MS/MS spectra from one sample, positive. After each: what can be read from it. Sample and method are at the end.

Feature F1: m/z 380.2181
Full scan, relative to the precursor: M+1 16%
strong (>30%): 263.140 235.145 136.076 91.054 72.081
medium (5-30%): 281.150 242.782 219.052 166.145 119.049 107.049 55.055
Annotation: [M+H]+ of C19H29N3O5; a weak lead is Tyr-Val-Val, CC(C)C(NC(=O)C(NC(=O)C(N)Cc1ccc(O)cc1)C(C)C)C(=O)O or something close to it. Retention time: 6.8 min. Energy setting: 57.
Peak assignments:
- 281.150 C14H21N2O4+
- 263.140 C14H19N2O3+
- 235.145 C13H19N2O2+
- 136.076 C8H10NO+
- 119.049 C8H7O+
- 107.049 C7H7O+
- 91.054 C7H7+
- 72.081 C4H10N+
- 55.055 C4H7+
Candidates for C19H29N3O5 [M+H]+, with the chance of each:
- Val-tyr-val, CC(C)C(N)C(=O)NC(Cc1ccc(O)cc1)C(=O)NC(C(=O)O)C(C)C, p=23%
- Tyr-Val-Val, CC(C)C(NC(=O)C(NC(=O)C(N)Cc1ccc(O)cc1)C(C)C)C(=O)O, p=7%
- none of these, p=70%

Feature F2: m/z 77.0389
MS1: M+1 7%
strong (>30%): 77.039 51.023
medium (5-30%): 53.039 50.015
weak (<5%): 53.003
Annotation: Tentative composition C6H5+. Possibly formed in the source. Retention time: 6.8 min. Energy setting: 57.
Peak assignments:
- 77.039 C6H5+ (precursor)
- 51.023 C4H3+
- 50.015 C4H2+•

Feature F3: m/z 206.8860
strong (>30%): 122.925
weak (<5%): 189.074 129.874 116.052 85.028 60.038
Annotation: Reads as inorganic or metal-containing ion. This scan alone may not settle the call. Retention time: 6.8 min. Energy setting: 57.

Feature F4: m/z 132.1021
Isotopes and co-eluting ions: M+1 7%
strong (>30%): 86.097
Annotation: [M+H]+ of C6H13NO2; a weak lead is Isoleucine, CCC(C)C(N)C(=O)O or something close to it. Retention time: 6.9 min. Energy setting: 57.
Peak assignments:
- 86.097 C5H12N+
Candidates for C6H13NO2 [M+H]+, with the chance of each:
- Isoleucine, CCC(C)C(N)C(=O)O, p=53%
- Leucine, CC(C)CC(N)C(=O)O, p=9%
- Norleucine, CCCCC(N)C(=O)O, p=3%
- none of these, p=35%

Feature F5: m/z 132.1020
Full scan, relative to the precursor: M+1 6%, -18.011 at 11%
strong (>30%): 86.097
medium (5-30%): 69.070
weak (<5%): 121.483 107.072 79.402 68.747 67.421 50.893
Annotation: Likely formula C6H13NO2 ([M+H]+, ion C6H14NO2+). Retention time: 6.8 min. Energy setting: 57.
Peak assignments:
- 86.097 C5H12N+
- 69.070 C5H9+
Candidates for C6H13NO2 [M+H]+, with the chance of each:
- Leucine, CC(C)CC(N)C(=O)O, p=32%
- Isoleucine, CCC(C)C(N)C(=O)O, p=11%
- Norleucine, CCCCC(N)C(=O)O, p=4%
- none of these, p=53%

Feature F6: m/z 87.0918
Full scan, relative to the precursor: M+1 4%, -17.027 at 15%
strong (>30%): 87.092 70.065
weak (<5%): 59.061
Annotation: Tentatively Piperazine, C1CNCCN1 (C4H10N2, [M+H]+). Retention time: 6.9 min. Energy setting: 57.
Peak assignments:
- 87.092 C4H11N2+ (precursor)
- 70.065 C4H8N+
- 59.061 C2H7N2+
Candidates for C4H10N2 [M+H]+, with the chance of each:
- Piperazine, C1CNCCN1, p=69%
- pyrrolidin-3-amine, NC1CCNC1, p=4%
- none of these, p=27%

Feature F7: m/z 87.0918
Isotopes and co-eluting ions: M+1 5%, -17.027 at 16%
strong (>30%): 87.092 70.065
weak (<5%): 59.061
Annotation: Tentatively Piperazine, C1CNCCN1 (C4H10N2, [M+H]+). Retention time: 6.8 min. Energy setting: 57.
Peak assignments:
- 87.092 C4H11N2+ (precursor)
- 70.065 C4H8N+
- 59.061 C2H7N2+
Candidates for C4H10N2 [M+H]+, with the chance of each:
- Piperazine, C1CNCCN1, p=69%
- pyrrolidin-3-amine, NC1CCNC1, p=4%
- none of these, p=27%

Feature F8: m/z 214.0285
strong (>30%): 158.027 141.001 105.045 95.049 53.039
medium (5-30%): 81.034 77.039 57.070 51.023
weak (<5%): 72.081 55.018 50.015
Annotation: By mass alone: 105.045 C6H5N2+, 95.049 C6H7O+, 81.034 C5H5O+, 77.039 C6H5+, 53.039 C4H5+, 51.023 C4H3+. The spectrum may be mixed. Retention time: 6.8 min. Energy setting: 57.

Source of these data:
Study organism: Eggerthella lenta
MS platform: Thermo Q Exactive HF hybrid Orbitrap
Sample metadata: sample: HR_c_TP3i_3; material: Bacterial culture supernatant; time point: TP3; chromatography: HILIC; ACQUITY UPLC BEH Amide (150 x 2.1mm,1.7um); strain: c; time: 44
Study: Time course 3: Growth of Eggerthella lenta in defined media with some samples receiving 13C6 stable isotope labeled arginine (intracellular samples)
